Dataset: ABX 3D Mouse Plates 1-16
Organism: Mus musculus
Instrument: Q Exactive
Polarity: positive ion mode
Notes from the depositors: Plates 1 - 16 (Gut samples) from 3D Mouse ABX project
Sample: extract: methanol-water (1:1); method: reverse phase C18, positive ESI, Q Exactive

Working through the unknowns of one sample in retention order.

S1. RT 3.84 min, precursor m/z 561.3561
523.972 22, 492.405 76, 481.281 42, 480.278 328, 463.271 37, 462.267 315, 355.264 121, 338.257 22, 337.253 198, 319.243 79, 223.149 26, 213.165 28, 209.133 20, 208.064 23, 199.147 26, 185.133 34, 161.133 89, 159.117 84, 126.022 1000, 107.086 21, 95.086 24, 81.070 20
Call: Best ion formula, uncertain: C28H53N2O7S+. Likely class: Steroids and steroid derivatives. (p = 0.68).
Peak formulas, by exact mass: 126.022: C2H8NO3S+; 159.117: C12H15+; 161.133: C12H17+; 319.243: C16H35N2O2S+; 337.253: C16H37N2O3S+; 462.267: C26H40NO4S+; 480.278: C26H42NO5S+
Chance of each structure for C28H49NO7S [M+NH4]+: CCC1C(O)C2C3CCC(C(C)CCC(=O)NCCS(=O)(=O)O)C3(C)CC(O)C2C2(C)CCC(O)CC12: 0.10; COC1(OC)CCC2(C)C(CC(O)C3C2CCC2(C)C(C(C)CCC(=O)NCCS(=O)(=O)O)CCC32)C1 (in silico): 0.06; other: 0.84

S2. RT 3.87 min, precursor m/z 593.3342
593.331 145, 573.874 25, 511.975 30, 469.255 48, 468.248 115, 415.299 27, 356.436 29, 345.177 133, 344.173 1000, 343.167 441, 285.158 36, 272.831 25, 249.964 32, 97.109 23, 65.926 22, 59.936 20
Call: Likely formula C33H44N4O6 ([M+H]+, ion C33H45N4O6+). Likely class: Tetrapyrroles and derivatives. (p = 0.73).
Peak formulas, by exact mass: 343.167: C19H23N2O4+; 344.173: C19H24N2O4+•; 468.248: C26H34N3O5+; 593.331: C33H45N4O6+ precursor
Chance of each structure for C33H44N4O6 [M+H]+: CCC1=C(C)C(Cc2[nH]c(C=C3N=C(CC4NC(=O)C(C)C4CC)C(C)=C3CCC(=O)O)c(CCC(=O)O)c2C)NC1=O (in silico): 0.16; other: 0.84

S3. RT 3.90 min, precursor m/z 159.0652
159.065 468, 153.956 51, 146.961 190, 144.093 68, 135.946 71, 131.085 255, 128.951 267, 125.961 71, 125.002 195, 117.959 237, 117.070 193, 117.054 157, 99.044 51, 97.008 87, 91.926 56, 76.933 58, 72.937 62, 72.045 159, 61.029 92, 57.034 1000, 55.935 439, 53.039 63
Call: Likely formula C7H10O4 ([M+H]+, ion C7H11O4+).

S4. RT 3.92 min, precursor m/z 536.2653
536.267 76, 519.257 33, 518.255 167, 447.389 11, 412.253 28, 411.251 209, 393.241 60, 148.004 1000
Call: Tentatively CC(CCC(=O)NCCS(=O)(=O)O)C1CCC2C3C(O)CC4CC(O)CCC4(C)C3CC(=O)C12C or a related isomer (C26H43NO7S, [M+Na]+). Likely class: Steroids and steroid derivatives. (p = 0.64).
Peak formulas, by exact mass: 411.251: C24H36NaO4+; 518.255: C26H41NNaO6S+; 536.267: C26H43NNaO7S+ precursor

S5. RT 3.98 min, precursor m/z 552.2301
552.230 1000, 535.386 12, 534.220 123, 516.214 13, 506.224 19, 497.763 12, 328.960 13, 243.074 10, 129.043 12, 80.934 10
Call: Mass differences fit H2O to 534.220, CH2O2 to 506.224.

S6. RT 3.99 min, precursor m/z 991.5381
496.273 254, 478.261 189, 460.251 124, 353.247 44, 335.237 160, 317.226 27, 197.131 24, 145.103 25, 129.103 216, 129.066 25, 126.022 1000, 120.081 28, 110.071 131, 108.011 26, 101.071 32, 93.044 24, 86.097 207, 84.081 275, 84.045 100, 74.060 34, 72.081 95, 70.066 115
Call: Best ion formula, uncertain: C52H83N2O12S2+. A better scan would help confirm this. (p = 0.68).
Peak formulas, by exact mass: 70.066: C4H8N+; 72.081: C4H10N+; 84.045: C4H6NO+; 84.081: C5H10N+; 86.097: C5H12N+; 126.022: C2H8NO3S+; 129.103: C6H13N2O+; 460.251: C26H38NO4S+; 496.273: C26H42NO6S+

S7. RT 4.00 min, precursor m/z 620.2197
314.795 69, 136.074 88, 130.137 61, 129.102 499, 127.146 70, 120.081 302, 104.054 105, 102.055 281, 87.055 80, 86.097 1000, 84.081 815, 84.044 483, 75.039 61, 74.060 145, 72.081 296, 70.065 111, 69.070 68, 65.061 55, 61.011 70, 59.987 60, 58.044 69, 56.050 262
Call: Small ions: 129.102 C6H13N2O+, 120.081 C8H10N+, 102.055 C4H8NO2+, 87.055 C3H7N2O+, 86.097 C5H12N+, 84.081 C5H10N+, 84.044 C4H6NO+, 74.060 C3H8NO+, 72.081 C4H10N+, 70.065 C4H8N+, 69.070 C5H9+, 56.050 C3H6N+. Commonly read as 120.081 (phenylalanine immonium), 86.097 (leucine or isoleucine immonium), 84.081 (lysine or pipecolate immonium), though other structures fit.

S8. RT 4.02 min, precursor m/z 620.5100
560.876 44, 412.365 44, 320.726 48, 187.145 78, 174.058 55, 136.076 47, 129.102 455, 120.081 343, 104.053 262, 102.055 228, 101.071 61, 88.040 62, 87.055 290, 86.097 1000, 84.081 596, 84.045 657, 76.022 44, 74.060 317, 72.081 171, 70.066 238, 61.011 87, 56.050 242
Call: Small ions: 129.102 C6H13N2O+, 120.081 C8H10N+, 102.055 C4H8NO2+, 101.071 C4H9N2O+, 88.040 C3H6NO2+, 87.055 C3H7N2O+, 86.097 C5H12N+, 84.081 C5H10N+, 84.045 C4H6NO+, 74.060 C3H8NO+, 72.081 C4H10N+, 70.066 C4H8N+, 56.050 C3H6N+. Commonly read as 120.081 (phenylalanine immonium), 86.097 (leucine or isoleucine immonium), 84.081 (lysine or pipecolate immonium), though other structures fit. Candidate ion formulas, none certain: C35H66N5O4+ (score 0.12, explains 84%).

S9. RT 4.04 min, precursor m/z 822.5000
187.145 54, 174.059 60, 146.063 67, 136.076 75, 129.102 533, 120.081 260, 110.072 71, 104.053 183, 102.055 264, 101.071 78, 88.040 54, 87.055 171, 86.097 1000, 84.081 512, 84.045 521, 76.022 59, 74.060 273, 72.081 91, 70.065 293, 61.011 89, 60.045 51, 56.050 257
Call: Small ions: 136.076 C8H10NO+, 129.102 C6H13N2O+, 120.081 C8H10N+, 110.072 C5H8N3+, 102.055 C4H8NO2+, 101.071 C4H9N2O+, 88.040 C3H6NO2+, 87.055 C3H7N2O+, 86.097 C5H12N+, 84.081 C5H10N+, 84.045 C4H6NO+, 74.060 C3H8NO+, 72.081 C4H10N+, 70.065 C4H8N+, 60.045 C2H6NO+, 56.050 C3H6N+. Commonly read as 120.081 (phenylalanine immonium), 86.097 (leucine or isoleucine immonium), 84.081 (lysine or pipecolate immonium), though other structures fit.

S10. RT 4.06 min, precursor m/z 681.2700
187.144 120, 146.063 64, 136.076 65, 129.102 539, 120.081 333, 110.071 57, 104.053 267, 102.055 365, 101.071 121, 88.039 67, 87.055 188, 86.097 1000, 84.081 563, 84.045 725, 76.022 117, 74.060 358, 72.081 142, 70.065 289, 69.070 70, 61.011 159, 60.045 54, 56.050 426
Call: Small ions: 136.076 C8H10NO+, 129.102 C6H13N2O+, 120.081 C8H10N+, 110.071 C5H8N3+, 102.055 C4H8NO2+, 101.071 C4H9N2O+, 88.039 C3H6NO2+, 87.055 C3H7N2O+, 86.097 C5H12N+, 84.081 C5H10N+, 84.045 C4H6NO+, 74.060 C3H8NO+, 72.081 C4H10N+, 70.065 C4H8N+, 69.070 C5H9+, 60.045 C2H6NO+, 56.050 C3H6N+. Commonly read as 120.081 (phenylalanine immonium), 86.097 (leucine or isoleucine immonium), 84.081 (lysine or pipecolate immonium), though other structures fit.

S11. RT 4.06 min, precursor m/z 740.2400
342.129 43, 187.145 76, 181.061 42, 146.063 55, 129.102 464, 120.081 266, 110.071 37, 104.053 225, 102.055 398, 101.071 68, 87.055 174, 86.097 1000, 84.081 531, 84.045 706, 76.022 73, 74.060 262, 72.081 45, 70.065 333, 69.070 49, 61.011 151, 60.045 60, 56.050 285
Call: Small ions: 129.102 C6H13N2O+, 120.081 C8H10N+, 102.055 C4H8NO2+, 101.071 C4H9N2O+, 87.055 C3H7N2O+, 86.097 C5H12N+, 84.081 C5H10N+, 84.045 C4H6NO+, 74.060 C3H8NO+, 70.065 C4H8N+, 60.045 C2H6NO+, 56.050 C3H6N+. Commonly read as 120.081 (phenylalanine immonium), 86.097 (leucine or isoleucine immonium), 84.081 (lysine or pipecolate immonium), though other structures fit.

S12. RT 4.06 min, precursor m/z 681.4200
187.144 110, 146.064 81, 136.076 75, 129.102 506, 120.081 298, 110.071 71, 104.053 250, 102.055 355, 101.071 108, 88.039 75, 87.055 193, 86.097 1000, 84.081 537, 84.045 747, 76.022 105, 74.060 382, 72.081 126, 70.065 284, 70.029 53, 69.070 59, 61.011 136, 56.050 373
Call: Small ions: 136.076 C8H10NO+, 129.102 C6H13N2O+, 120.081 C8H10N+, 110.071 C5H8N3+, 102.055 C4H8NO2+, 101.071 C4H9N2O+, 88.039 C3H6NO2+, 87.055 C3H7N2O+, 86.097 C5H12N+, 84.081 C5H10N+, 84.045 C4H6NO+, 74.060 C3H8NO+, 72.081 C4H10N+, 70.065 C4H8N+, 70.029 C3H4NO+, 69.070 C5H9+, 56.050 C3H6N+. Commonly read as 120.081 (phenylalanine immonium), 86.097 (leucine or isoleucine immonium), 84.081 (lysine or pipecolate immonium), though other structures fit.

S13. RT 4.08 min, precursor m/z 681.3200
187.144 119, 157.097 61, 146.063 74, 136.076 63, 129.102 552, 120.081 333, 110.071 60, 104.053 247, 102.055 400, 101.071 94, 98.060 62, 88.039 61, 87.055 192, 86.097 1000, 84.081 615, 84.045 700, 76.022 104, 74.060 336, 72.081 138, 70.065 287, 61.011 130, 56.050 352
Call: Small ions: 157.097 C7H13N2O2+, 136.076 C8H10NO+, 129.102 C6H13N2O+, 120.081 C8H10N+, 110.071 C5H8N3+, 102.055 C4H8NO2+, 101.071 C4H9N2O+, 98.060 C5H8NO+, 88.039 C3H6NO2+, 87.055 C3H7N2O+, 86.097 C5H12N+, 84.081 C5H10N+, 84.045 C4H6NO+, 74.060 C3H8NO+, 72.081 C4H10N+, 70.065 C4H8N+, 56.050 C3H6N+. Commonly read as 120.081 (phenylalanine immonium), 86.097 (leucine or isoleucine immonium), 84.081 (lysine or pipecolate immonium), though other structures fit. Candidate ion formulas, none certain: C37H49N2O8S+ (score 0.13, explains 100%).

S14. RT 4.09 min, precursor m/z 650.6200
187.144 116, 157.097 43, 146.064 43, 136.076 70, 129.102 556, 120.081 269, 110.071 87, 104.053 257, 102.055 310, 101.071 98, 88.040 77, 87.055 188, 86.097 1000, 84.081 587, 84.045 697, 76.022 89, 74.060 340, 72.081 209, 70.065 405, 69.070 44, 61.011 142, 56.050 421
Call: Small ions: 136.076 C8H10NO+, 129.102 C6H13N2O+, 120.081 C8H10N+, 110.071 C5H8N3+, 102.055 C4H8NO2+, 101.071 C4H9N2O+, 88.040 C3H6NO2+, 87.055 C3H7N2O+, 86.097 C5H12N+, 84.081 C5H10N+, 84.045 C4H6NO+, 74.060 C3H8NO+, 72.081 C4H10N+, 70.065 C4H8N+, 56.050 C3H6N+. Commonly read as 120.081 (phenylalanine immonium), 86.097 (leucine or isoleucine immonium), 84.081 (lysine or pipecolate immonium), though other structures fit. Candidate ion formulas, none certain: C40H80N3O3+ (score 0.25, explains 88%).

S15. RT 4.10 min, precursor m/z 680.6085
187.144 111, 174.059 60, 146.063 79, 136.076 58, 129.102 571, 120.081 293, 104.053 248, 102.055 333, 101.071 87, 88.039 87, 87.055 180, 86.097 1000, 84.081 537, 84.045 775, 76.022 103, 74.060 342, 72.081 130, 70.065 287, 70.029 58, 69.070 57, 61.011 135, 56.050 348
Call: Small ions: 136.076 C8H10NO+, 129.102 C6H13N2O+, 120.081 C8H10N+, 102.055 C4H8NO2+, 101.071 C4H9N2O+, 88.039 C3H6NO2+, 87.055 C3H7N2O+, 86.097 C5H12N+, 84.081 C5H10N+, 84.045 C4H6NO+, 74.060 C3H8NO+, 72.081 C4H10N+, 70.065 C4H8N+, 70.029 C3H4NO+, 69.070 C5H9+, 56.050 C3H6N+. Commonly read as 120.081 (phenylalanine immonium), 86.097 (leucine or isoleucine immonium), 84.081 (lysine or pipecolate immonium), though other structures fit. Candidate ion formulas, none certain: C44H78N3O2+ (score 0.13, explains 83%).

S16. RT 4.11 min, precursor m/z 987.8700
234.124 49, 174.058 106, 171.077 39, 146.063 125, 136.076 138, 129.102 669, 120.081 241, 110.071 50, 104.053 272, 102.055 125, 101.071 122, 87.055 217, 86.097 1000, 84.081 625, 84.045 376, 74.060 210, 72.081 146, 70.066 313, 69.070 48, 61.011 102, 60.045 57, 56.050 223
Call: Small ions: 136.076 C8H10NO+, 129.102 C6H13N2O+, 120.081 C8H10N+, 110.071 C5H8N3+, 102.055 C4H8NO2+, 101.071 C4H9N2O+, 87.055 C3H7N2O+, 86.097 C5H12N+, 84.081 C5H10N+, 84.045 C4H6NO+, 74.060 C3H8NO+, 72.081 C4H10N+, 70.066 C4H8N+, 60.045 C2H6NO+, 56.050 C3H6N+. Commonly read as 120.081 (phenylalanine immonium), 86.097 (leucine or isoleucine immonium), 84.081 (lysine or pipecolate immonium), though other structures fit.

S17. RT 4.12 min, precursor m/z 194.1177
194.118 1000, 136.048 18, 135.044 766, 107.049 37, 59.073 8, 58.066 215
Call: [M]+ of C11H16NO2; best candidate, uncertain: (4-carboxyphenyl)methyl-trimethylazanium, C[N+](C)(C)Cc1ccc(C(=O)O)cc1. (p = 0.58).
Peak formulas, by exact mass: 58.066: C3H8N+; 107.049: C7H7O+; 135.044: C8H7O2+; 194.118: C11H16NO2+ precursor
Chance of each structure for C11H16NO2 [M]+: (4-carboxyphenyl)methyl-trimethylazanium, C[N+](C)(C)Cc1ccc(C(=O)O)cc1: 0.58; (3-carboxyphenyl)methyl-trimethylazanium, C[N+](C)(C)Cc1cccc(C(=O)O)c1: 0.06; other: 0.36

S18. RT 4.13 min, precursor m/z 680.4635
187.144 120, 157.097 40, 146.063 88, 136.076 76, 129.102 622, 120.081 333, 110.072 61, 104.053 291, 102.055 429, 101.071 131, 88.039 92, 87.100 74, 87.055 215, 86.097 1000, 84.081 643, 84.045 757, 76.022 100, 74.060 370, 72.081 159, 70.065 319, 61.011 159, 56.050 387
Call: Small ions: 136.076 C8H10NO+, 129.102 C6H13N2O+, 120.081 C8H10N+, 110.072 C5H8N3+, 102.055 C4H8NO2+, 101.071 C4H9N2O+, 88.039 C3H6NO2+, 87.055 C3H7N2O+, 86.097 C5H12N+, 84.081 C5H10N+, 84.045 C4H6NO+, 74.060 C3H8NO+, 72.081 C4H10N+, 70.065 C4H8N+, 56.050 C3H6N+. Commonly read as 120.081 (phenylalanine immonium), 86.097 (leucine or isoleucine immonium), 84.081 (lysine or pipecolate immonium), though other structures fit. Candidate ion formulas, none certain: C35H67N3NaO6S+ (score 0.11, explains 97%).

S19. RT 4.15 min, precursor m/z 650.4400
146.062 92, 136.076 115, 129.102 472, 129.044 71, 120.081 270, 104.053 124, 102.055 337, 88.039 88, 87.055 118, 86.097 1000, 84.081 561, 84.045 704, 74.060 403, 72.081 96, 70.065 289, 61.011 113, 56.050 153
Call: Small ions: 136.076 C8H10NO+, 129.102 C6H13N2O+, 129.044 C8H5N2+, 120.081 C8H10N+, 102.055 C4H8NO2+, 88.039 C3H6NO2+, 87.055 C3H7N2O+, 86.097 C5H12N+, 84.081 C5H10N+, 84.045 C4H6NO+, 74.060 C3H8NO+, 72.081 C4H10N+, 70.065 C4H8N+, 56.050 C3H6N+. Commonly read as 120.081 (phenylalanine immonium), 86.097 (leucine or isoleucine immonium), 84.081 (lysine or pipecolate immonium), though other structures fit.

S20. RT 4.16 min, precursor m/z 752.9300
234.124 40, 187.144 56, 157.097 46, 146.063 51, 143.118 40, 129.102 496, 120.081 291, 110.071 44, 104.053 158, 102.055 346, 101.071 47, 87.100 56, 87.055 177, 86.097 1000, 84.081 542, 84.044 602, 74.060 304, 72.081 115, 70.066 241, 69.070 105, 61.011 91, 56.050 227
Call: Small ions: 129.102 C6H13N2O+, 120.081 C8H10N+, 102.055 C4H8NO2+, 87.055 C3H7N2O+, 86.097 C5H12N+, 84.081 C5H10N+, 84.044 C4H6NO+, 74.060 C3H8NO+, 72.081 C4H10N+, 70.066 C4H8N+, 69.070 C5H9+, 56.050 C3H6N+. Commonly read as 120.081 (phenylalanine immonium), 86.097 (leucine or isoleucine immonium), 84.081 (lysine or pipecolate immonium), though other structures fit.

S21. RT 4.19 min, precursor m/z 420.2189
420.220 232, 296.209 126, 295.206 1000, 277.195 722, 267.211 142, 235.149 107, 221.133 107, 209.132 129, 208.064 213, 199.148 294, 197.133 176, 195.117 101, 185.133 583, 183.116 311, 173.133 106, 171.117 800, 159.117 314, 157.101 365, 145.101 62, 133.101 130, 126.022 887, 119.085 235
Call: Small ions: 173.133 C13H17+, 171.117 C13H15+, 159.117 C12H15+, 157.101 C12H13+, 145.101 C11H13+, 133.101 C10H13+, 119.085 C9H11+. Candidate ion formulas, none certain: C23H34NO4S+ (score 0.33, explains 97%). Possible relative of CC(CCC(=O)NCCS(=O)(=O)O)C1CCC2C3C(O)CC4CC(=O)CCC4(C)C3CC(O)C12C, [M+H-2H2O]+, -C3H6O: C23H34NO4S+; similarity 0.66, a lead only.

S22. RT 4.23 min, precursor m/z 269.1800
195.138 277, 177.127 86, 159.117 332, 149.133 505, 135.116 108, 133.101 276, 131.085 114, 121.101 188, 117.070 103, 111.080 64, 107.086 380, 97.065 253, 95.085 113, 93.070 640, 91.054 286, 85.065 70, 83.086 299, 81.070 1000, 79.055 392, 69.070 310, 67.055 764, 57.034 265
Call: Small ions: 149.133 C11H17+, 107.086 C8H11+, 83.086 C6H11+, 81.070 C6H9+, 79.055 C6H7+, 69.070 C5H9+, 67.055 C5H7+, 57.034 C3H5O+.
